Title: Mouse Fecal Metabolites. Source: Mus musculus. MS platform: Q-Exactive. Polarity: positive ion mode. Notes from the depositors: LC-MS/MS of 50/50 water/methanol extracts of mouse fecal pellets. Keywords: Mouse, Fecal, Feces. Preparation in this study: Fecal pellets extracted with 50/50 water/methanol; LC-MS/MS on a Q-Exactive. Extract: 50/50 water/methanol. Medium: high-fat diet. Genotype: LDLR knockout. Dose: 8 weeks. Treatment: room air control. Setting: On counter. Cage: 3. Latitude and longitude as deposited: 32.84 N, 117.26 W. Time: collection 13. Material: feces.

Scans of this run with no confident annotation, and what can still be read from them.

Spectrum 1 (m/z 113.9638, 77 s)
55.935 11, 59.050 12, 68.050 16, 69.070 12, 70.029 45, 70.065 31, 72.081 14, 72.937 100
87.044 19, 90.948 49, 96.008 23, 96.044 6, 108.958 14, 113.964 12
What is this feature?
Probably not a sample metabolite as such: iron adduct ion, FeC2H4NO+. Confidence 0.97.

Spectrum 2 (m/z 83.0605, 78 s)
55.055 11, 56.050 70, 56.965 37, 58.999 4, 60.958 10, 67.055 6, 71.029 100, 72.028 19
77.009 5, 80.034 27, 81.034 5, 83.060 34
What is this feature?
Precursor loses HCN to 56.050. Low-mass fragments fit 56.050 C3H6N+, 55.055 C4H7+.

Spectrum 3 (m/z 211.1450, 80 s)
70.065 63 [C4H8N+], 84.081 47 [C5H10N+], 86.097 100 [C5H12N+], 91.054 20 [C7H7+], 98.060 18 [C5H8NO+], 119.049 20 [C8H7O+ (C3H12N2O lost)], 120.081 53 [C8H10N+ (C3H9NO2 lost)], 129.102 36 [C6H13N2O+ (C5H6O lost)]
130.086 22 [C6H12NO2+ (C5H7N lost)], 136.076 63 [C8H10NO+ (C3H9NO lost)], 147.116 22, 149.060 17, 167.070 53, 211.144 90 [C11H19N2O2+ precursor]
What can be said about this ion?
Tentative composition C11H19N2O2+. Confidence 0.52.
Structure candidates for C11H18N2O2 [M+H]+, most likely first: Cyclo(proline-leucine), CC(C)CC1NC(=O)C2CCCN2C1=O (15%); none of these (85%)

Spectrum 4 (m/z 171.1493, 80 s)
70.065 19 [C4H8N+], 72.045 58 [C3H6NO+ (C6H13N lost)], 72.081 16 [C4H10N+ (C5H9NO lost)], 81.070 12 [C6H9+ (C3H10N2O lost)], 83.086 17 [C6H11+ (C3H8N2O lost)], 84.081 22 [C5H10N+ (C4H9NO lost)], 86.096 21 [C5H12N+ (C4H7NO lost)], 89.071 84 [C3H9N2O+ (C6H10 lost)]
125.961 10, 126.093 11, 130.967 18, 148.977 40, 150.014 19, 171.149 100 [C9H19N2O+ precursor]
What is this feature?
[M+H]+ of C9H18N2O; best candidate, uncertain: 3-Cyclohexyl-1,1-dimethylurea, CN(C)C(=O)NC1CCCCC1. Confidence 0.59.
Structure candidates for C9H18N2O [M+H]+, most likely first: 3-Cyclohexyl-1,1-dimethylurea, CN(C)C(=O)NC1CCCCC1 (59%); none of these (41%)

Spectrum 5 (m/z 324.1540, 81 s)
70.065 47 [C4H8N+], 72.081 16 [C4H10N+], 74.060 27 [C3H8NO+], 84.081 16 [C5H10N+], 85.040 27 [C3H5N2O+], 86.060 20 [C4H8NO+], 86.096 40 [C5H12N+], 110.071 67 [C5H8N3+]
113.071 23 [C5H9N2O+], 120.081 100 [C8H10N+], 131.082 44 [C5H11N2O2+], 159.076 30 [C6H11N2O3+], 166.086 52 [C9H12NO2+], 213.124 21 [C10H17N2O3+]
Annotation?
Tentatively Gly-Thr-Phe, CC(O)C(NC(=O)CN)C(=O)NC(Cc1ccccc1)C(=O)O or a related isomer (C15H21N3O5, [M+H]+). Likely class: Carboxylic acids and derivatives. Confidence 0.61.
Structure candidates for C15H21N3O5 [M+H]+, most likely first: Gly-Thr-Phe, CC(O)C(NC(=O)CN)C(=O)NC(Cc1ccccc1)C(=O)O (61%); Thr-Gly-Phe, CC(O)C(N)C(=O)NCC(=O)NC(Cc1ccccc1)C(=O)O (5%); none of these (34%)

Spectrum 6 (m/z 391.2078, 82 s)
71.086 14 [C5H11+], 86.096 25 [C5H12N+], 116.071 29 [C5H10NO2+], 126.055 20 [C6H8NO2+], 149.023 100 [C8H5O3+], 164.107 22 [C10H14NO+], 229.155 16 [C11H21N2O3+], 230.139 68 [C11H20NO4+]
307.164 69 [C16H23N2O4+ (CH8O4 lost)], 308.168 18, 309.180 38 [C16H25N2O4+ (CH6O4 lost)], 355.186 71 [C17H27N2O6+ (2 H2O lost)], 356.189 17, 373.197 18 [C17H29N2O7+ (H2O lost)]
Which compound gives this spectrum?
C17H31N2O8+; most likely C17H30N2O8 as [M+H]+. No structure assigned. Likely class: Carboxylic acids and derivatives. A better scan would help confirm this. Confidence 0.88.

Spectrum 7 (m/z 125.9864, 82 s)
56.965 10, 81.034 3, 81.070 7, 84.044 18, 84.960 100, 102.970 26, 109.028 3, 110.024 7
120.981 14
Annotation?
Probably not a sample metabolite as such: calcium adduct ion, CaC3H4NO2+. Confidence 0.65.

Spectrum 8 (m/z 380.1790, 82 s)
70.065 11 [C4H8N+], 72.081 49 [C4H10N+], 74.060 12 [C3H8NO+], 86.097 12 [C5H12N+], 120.081 100 [C8H10N+], 121.084 9, 136.076 7 [C8H10NO+], 159.076 11 [C6H11N2O3+]
173.129 6 [C8H17N2O2+], 177.105 12, 219.149 43 [C13H19N2O+], 220.153 7, 247.144 10 [C14H19N2O2+], 281.114 6 [C13H17N2O5+ (C5H9NO lost)]
Identity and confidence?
[M+H]+ of C18H25N3O6; probably Val-Phe-Asp, CC(C)C(N)C(=O)NC(Cc1ccccc1)C(=O)NC(CC(=O)O)C(=O)O or a near isomer. Likely class: Polypeptides. Confidence 0.71.
Structure candidates for C18H25N3O6 [M+H]+, most likely first: Val-Phe-Asp, CC(C)C(N)C(=O)NC(Cc1ccccc1)C(=O)NC(CC(=O)O)C(=O)O (71%); none of these (29%)

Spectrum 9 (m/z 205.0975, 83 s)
84.081 4, 110.071 9, 118.065 8 [C8H8N+ from *c1c[nH]c2ccccc12], 126.055 5 [C6H8NO2+ (C5H5N lost)], 132.081 4 [C9H10N+ from *Cc1c[nH]c2ccccc12], 144.081 12 [C10H10N+ (CH3NO2 lost)], 146.060 79 [C9H8NO+ (C2H5NO lost)], 147.064 8
159.092 9 [C10H11N2+ tryptophan immonium], 170.060 4 [C11H8NO+ (H2O + NH3 lost)], 178.050 96, 179.053 5, 188.071 100 [C11H10NO2+ (NH3 lost)], 189.074 17
Best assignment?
[M+H]+ of C11H12N2O2, probably Tryptophan, NC(Cc1c[nH]c2ccccc12)C(=O)O. Likely class: Indoles and derivatives. Confidence 0.88.
Structure candidates for C11H12N2O2 [M+H]+, most likely first: Tryptophan, NC(Cc1c[nH]c2ccccc12)C(=O)O (88%); none of these (12%)

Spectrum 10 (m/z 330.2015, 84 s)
70.065 99 [C4H8N+], 72.081 43 [C4H10N+], 74.061 15 [C3H8NO+], 84.081 15 [C5H10N+], 86.097 100 [C5H12N+], 110.071 15 [C5H8N3+], 116.071 27 [C5H10NO2+], 129.102 50 [C6H13N2O+]
171.113 24 [C8H15N2O2+], 187.144 17 [C9H19N2O2+], 199.108 15 [C9H15N2O3+], 199.181 26 [C11H23N2O+], 229.155 63 [C11H21N2O3+], 330.202 18 [C15H28N3O5+ precursor]
Best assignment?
Tentative composition C15H28N3O5+. Confidence 0.77.

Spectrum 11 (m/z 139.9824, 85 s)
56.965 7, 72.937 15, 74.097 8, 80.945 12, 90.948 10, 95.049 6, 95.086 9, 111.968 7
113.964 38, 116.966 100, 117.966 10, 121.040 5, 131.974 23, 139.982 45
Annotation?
Reads as inorganic or metal-containing ion. Confidence 0.80.

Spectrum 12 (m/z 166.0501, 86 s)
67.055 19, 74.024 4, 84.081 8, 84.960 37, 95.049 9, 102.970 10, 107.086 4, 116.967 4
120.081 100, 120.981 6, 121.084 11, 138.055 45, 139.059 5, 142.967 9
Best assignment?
Tentative composition C8H8NO3+. This spectrum alone may not be enough to confirm it. Much of the strong signal is not assigned to this ion.

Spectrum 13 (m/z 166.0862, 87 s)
67.055 22 [C5H7+ (C4H5NO2 lost)], 74.024 4 [C2H4NO2+ (C7H8 lost)], 84.081 8 [C5H10N+ (C4H2O2 lost)], 84.960 35, 95.049 10 [C6H7O+ (C3H5NO lost)], 102.970 10, 107.085 4 [C8H11+ (CHNO2 lost)], 120.081 100 [C8H10N+ phenylalanine immonium]
120.981 5, 121.086 11, 138.055 48 [C7H8NO2+ (C2H4 lost)], 139.059 4, 142.967 10, 166.088 5 [C9H12NO2+ precursor]
Identity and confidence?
[M+H]+ of C9H11NO2, probably Phenylalanine, NC(Cc1ccccc1)C(=O)O. Confidence 0.71.
Structure candidates for C9H11NO2 [M+H]+, most likely first: Phenylalanine, NC(Cc1ccccc1)C(=O)O (71%); 2-amino-2-cyclohepta-2,4,6-trien-1-ylacetic acid, NC(C(=O)O)C1C=CC=CC=C1 (4%); none of these (25%)

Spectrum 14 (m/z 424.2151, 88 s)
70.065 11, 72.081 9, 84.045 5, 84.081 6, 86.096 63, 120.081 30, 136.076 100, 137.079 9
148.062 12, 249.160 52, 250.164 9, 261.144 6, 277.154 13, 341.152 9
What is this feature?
Low-mass fragments fit 120.081 C8H10N+, 86.096 C5H12N+, 84.081 C5H10N+, 84.045 C4H6NO+, 72.081 C4H10N+, 70.065 C4H8N+.

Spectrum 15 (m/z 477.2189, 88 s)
60.045 32 [C2H6NO+], 70.065 60 [C4H8N+], 72.081 31 [C4H10N+], 84.044 35 [C4H6NO+], 86.096 81 [C5H12N+], 102.055 35 [C4H8NO2+], 126.055 32 [C6H8NO2+], 132.102 37 [C6H14NO2+]
171.076 28 [C7H11N2O3+], 189.087 100 [C7H13N2O4+], 197.129 69 [C10H17N2O2+], 217.082 91 [C8H13N2O5+], 243.134 91 [C11H19N2O4+], 277.191 34 [C16H25N2O2+]
What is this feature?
Tentative composition C19H33N4O10+. Confidence 0.65.

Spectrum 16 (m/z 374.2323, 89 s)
70.065 15 [C4H8N+], 72.081 10 [C4H10N+], 84.045 5 [C4H6NO+], 84.081 6 [C5H10N+], 86.097 100 [C5H12N+], 87.100 5, 129.102 8 [C6H13N2O+], 136.076 4 [C8H10NO+]
148.061 9 [C5H10NO4+], 173.129 5 [C8H17N2O2+], 199.181 31 [C11H23N2O+], 200.184 5, 227.176 13 [C12H23N2O2+], 261.145 8 [C11H21N2O5+]
Best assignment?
Tentatively Ile-Ile-Glu, CCC(C)C(N)C(=O)NC(C(=O)NC(CCC(=O)O)C(=O)O)C(C)CC or a related isomer (C17H31N3O6, [M+H]+). Confidence 0.51.
Structure candidates for C17H31N3O6 [M+H]+, most likely first: Ile-Ile-Glu, CCC(C)C(N)C(=O)NC(C(=O)NC(CCC(=O)O)C(=O)O)C(C)CC (16%); Leu-Leu-Glu, CC(C)CC(N)C(=O)NC(CC(C)C)C(=O)NC(CCC(=O)O)C(=O)O (10%); Ile-Leu-Glu, CCC(C)C(N)C(=O)NC(CC(C)C)C(=O)NC(CCC(=O)O)C(=O)O (7%); Leu-Ile-Glu, CCC(C)C(NC(=O)C(N)CC(C)C)C(=O)NC(CCC(=O)O)C(=O)O (5%); none of these (62%)

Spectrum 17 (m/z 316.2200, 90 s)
70.065 25 [C4H8N+], 72.081 11 [C4H10N+], 84.081 7 [C5H10N+], 86.096 100 [C5H12N+], 116.071 13 [C5H10NO2+], 157.097 8 [C7H13N2O2+], 159.065 6 [C7H11O4+], 173.129 13 [C8H17N2O2+]
176.092 7 [C7H14NO4+], 199.181 32 [C11H23N2O+], 203.139 7 [C9H19N2O3+], 216.123 25 [C10H18NO4+], 227.175 9 [C12H23N2O2+ (C3H7NO2 lost)], 229.155 7 [C11H21N2O3+ (C4H9NO lost)]
Annotation?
Tentative composition C15H30N3O4+. A better scan would help confirm this. Confidence 0.62.

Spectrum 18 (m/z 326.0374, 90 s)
70.065 27 [C4H8N+], 86.096 19, 110.071 13 [C5H8N3+], 213.123 9, 229.155 10, 232.029 13 [C9H6N5OS+ (C2H6O2S lost)], 233.036 45, 246.044 18 [C10H8N5OS+ (CH4O2S lost)]
260.023 18 [C10H6N5O2S+ (CH6OS lost)], 261.031 43, 295.018 10, 308.026 66 [C11H10N5O2S2+ (H2O lost)], 309.030 11, 326.037 100 [C11H12N5O3S2+ precursor]
Best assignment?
[M+H]+ of C11H11N5O3S2, probably Urothion, CSc1c(C(O)CO)sc2nc3nc(N)[nH]c(=O)c3nc12. Likely class: Pteridines and derivatives. Confidence 0.77.
Structure candidates for C11H11N5O3S2 [M+H]+, most likely first: Urothion, CSc1c(C(O)CO)sc2nc3nc(N)[nH]c(=O)c3nc12 (77%); none of these (23%)

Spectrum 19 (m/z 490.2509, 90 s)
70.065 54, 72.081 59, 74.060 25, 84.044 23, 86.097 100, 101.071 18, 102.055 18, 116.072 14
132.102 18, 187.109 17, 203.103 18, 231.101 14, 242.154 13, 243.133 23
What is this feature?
Low-mass fragments fit 116.072 C5H10NO2+, 102.055 C4H8NO2+, 101.071 C4H9N2O+, 86.097 C5H12N+, 84.044 C4H6NO+, 74.060 C3H8NO+, 72.081 C4H10N+, 70.065 C4H8N+.

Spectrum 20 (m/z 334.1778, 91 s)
56.050 15 [C3H6N+], 70.065 58 [C4H8N+], 72.081 25 [C4H10N+], 84.044 12 [C4H6NO+], 84.081 18 [C5H10N+], 86.096 91 [C5H12N+], 104.053 47 [C4H10NS+], 120.081 13 [C8H10N+]
172.115 43 [C9H18NS+], 173.130 15 [C8H17N2O2+], 203.139 15 [C9H19N2O3+], 217.137 100 [C10H21N2OS+], 218.140 13, 245.131 22 [C11H21N2O2S+ (C3H7NO2 lost)]
Which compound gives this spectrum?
C14H28N3O4S+; most likely C14H27N3O4S as [M+H]+. No structure assigned. Confidence 0.74.

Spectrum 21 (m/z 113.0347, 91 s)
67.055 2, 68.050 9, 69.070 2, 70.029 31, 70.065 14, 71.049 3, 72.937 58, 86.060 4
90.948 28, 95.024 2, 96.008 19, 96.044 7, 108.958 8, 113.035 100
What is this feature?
Composition C4H5N2O2+; not identified further.

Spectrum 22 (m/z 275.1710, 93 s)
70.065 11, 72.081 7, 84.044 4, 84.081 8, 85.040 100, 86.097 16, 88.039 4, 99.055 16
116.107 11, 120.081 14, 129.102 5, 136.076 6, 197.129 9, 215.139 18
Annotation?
Candidate ion formulas, none certain: C11H23N4O4+, score 0.21. Low-mass fragments fit 120.081 C8H10N+, 99.055 C4H7N2O+, 86.097 C5H12N+, 85.040 C3H5N2O+, 84.081 C5H10N+, 72.081 C4H10N+, 70.065 C4H8N+.

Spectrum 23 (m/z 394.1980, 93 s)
70.065 16 [C4H8N+], 72.081 54 [C4H10N+], 74.060 17 [C3H8NO+], 86.096 42 [C5H12N+], 120.081 100 [C8H10N+], 121.084 9, 136.076 58 [C8H10NO+], 148.061 12 [C5H10NO4+]
219.149 53 [C13H19N2O+], 220.152 9, 247.146 18 [C14H19N2O2+], 249.159 25 [C14H21N2O2+], 309.179 9 [C16H25N2O4+ (C3H3NO2 lost)], 359.160 9 [C19H23N2O5+ (H2O + NH3 lost)]
Best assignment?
Tentatively Val-Phe-Glu, CC(C)C(N)C(=O)NC(Cc1ccccc1)C(=O)NC(CCC(=O)O)C(=O)O or a related isomer (C19H27N3O6, [M+H]+). Confidence 0.54.
Structure candidates for C19H27N3O6 [M+H]+, most likely first: Val-Phe-Glu, CC(C)C(N)C(=O)NC(Cc1ccccc1)C(=O)NC(CCC(=O)O)C(=O)O (54%); none of these (46%)

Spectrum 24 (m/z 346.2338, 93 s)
70.065 10 [C4H8N+], 72.081 7 [C4H10N+], 84.081 3, 86.096 100 [C5H12N+], 87.100 7, 120.066 3, 199.181 36 [C11H23N2O+], 200.184 4
215.139 7 [C10H19N2O3+], 227.175 13 [C12H23N2O2+], 233.149 4 [C10H21N2O4+], 328.223 3
Which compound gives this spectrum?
Tentatively Leu-Leu-Thr, CC(C)CC(N)C(=O)NC(CC(C)C)C(=O)NC(C(=O)O)C(C)O or a related isomer (C16H31N3O5, [M+H]+). Likely class: Polypeptides. Confidence 0.51.

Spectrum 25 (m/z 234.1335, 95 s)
70.065 8 [C4H8N+], 72.045 5 [C3H6NO+], 72.081 5 [C4H10N+], 86.096 15 [C5H12N+], 88.039 8 [C3H6NO2+], 104.071 100 [C4H10NO2+], 105.074 5, 110.071 5
130.050 7 [C5H8NO3+], 184.097 7 [C9H14NO3+ (CH6O2 lost)], 202.108 9 [C9H16NO4+ (CH4O lost)], 208.060 7, 216.123 11 [C10H18NO4+ (H2O lost)], 234.133 11 [C10H20NO5+ precursor]
What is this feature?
[M+H]+ of C10H19NO5; best candidate, uncertain: Methyl pantothenate, COC(=O)CCNC(=O)C(O)C(C)(C)CO. Likely class: Carboxylic acids and derivatives. Confidence 0.63.
Structure candidates for C10H19NO5 [M+H]+, most likely first: Methyl pantothenate, COC(=O)CCNC(=O)C(O)C(C)(C)CO (63%); none of these (37%)

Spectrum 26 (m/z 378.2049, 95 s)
70.065 66 [C4H8N+], 72.081 51 [C4H10N+], 74.060 9 [C3H8NO+], 84.045 11 [C4H6NO+], 84.081 12 [C5H10N+], 86.096 42 [C5H12N+], 116.071 100 [C5H10NO2+], 120.081 29 [C8H10N+]
129.102 10 [C6H13N2O+], 136.076 81 [C8H10NO+], 169.136 16, 197.129 10 [C10H17N2O2+], 235.144 43 [C13H19N2O2+], 263.141 13 [C14H19N2O3+]
Which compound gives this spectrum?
Tentatively Val-Tyr-Pro, CC(C)C(N)C(=O)NC(Cc1ccc(O)cc1)C(=O)N1CCCC1C(=O)O or a related isomer (C19H27N3O5, [M+H]+). Likely class: Carboxylic acids and derivatives. Confidence 0.52.
Structure candidates for C19H27N3O5 [M+H]+, most likely first: Val-Tyr-Pro, CC(C)C(N)C(=O)NC(Cc1ccc(O)cc1)C(=O)N1CCCC1C(=O)O (25%); Tyr-Val-Pro, CC(C)C(NC(=O)C(N)Cc1ccc(O)cc1)C(=O)N1CCCC1C(=O)O (21%); none of these (54%)

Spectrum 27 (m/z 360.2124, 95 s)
70.065 9 [C4H8N+], 72.081 10 [C4H10N+], 84.045 4 [C4H6NO+], 84.081 4, 86.096 100 [C5H12N+], 87.100 6, 110.071 5 [C5H8N3+], 118.086 7 [C5H12NO2+]
196.145 7 [C10H18N3O+], 197.129 6 [C10H17N2O2+], 199.181 35 [C11H23N2O+], 200.184 5, 227.175 12 [C12H23N2O2+], 247.129 5 [C10H19N2O5+]
What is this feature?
C16H30N3O6+; most likely C16H29N3O6 as [M+H]+. No structure assigned. Confidence 0.95.
Structure candidates for C16H29N3O6 [M+H]+, most likely first: Ile-Ile-Asp, CCC(C)C(N)C(=O)NC(C(=O)NC(CC(=O)O)C(=O)O)C(C)CC (11%); Ile-Leu-Asp, CCC(C)C(N)C(=O)NC(CC(C)C)C(=O)NC(CC(=O)O)C(=O)O (9%); Leu-Ile-Asp, CCC(C)C(NC(=O)C(N)CC(C)C)C(=O)NC(CC(=O)O)C(=O)O (8%); Leu-Leu-Asp, CC(C)CC(N)C(=O)NC(CC(C)C)C(=O)NC(CC(=O)O)C(=O)O (6%); none of these (66%)

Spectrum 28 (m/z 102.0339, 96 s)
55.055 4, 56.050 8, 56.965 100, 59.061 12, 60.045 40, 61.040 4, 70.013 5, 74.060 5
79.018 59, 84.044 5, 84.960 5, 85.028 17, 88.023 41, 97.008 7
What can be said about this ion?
No confident match or formula.

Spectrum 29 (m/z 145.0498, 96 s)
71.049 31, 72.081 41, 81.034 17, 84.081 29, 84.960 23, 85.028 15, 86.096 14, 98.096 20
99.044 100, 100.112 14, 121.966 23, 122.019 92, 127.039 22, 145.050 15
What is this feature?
Precursor loses H2O to 127.039, CH2O2 to 99.044, CH2O2 + H2O to 81.034, C2H2O3 to 71.049. Low-mass fragments fit 85.028 C4H5O2+.
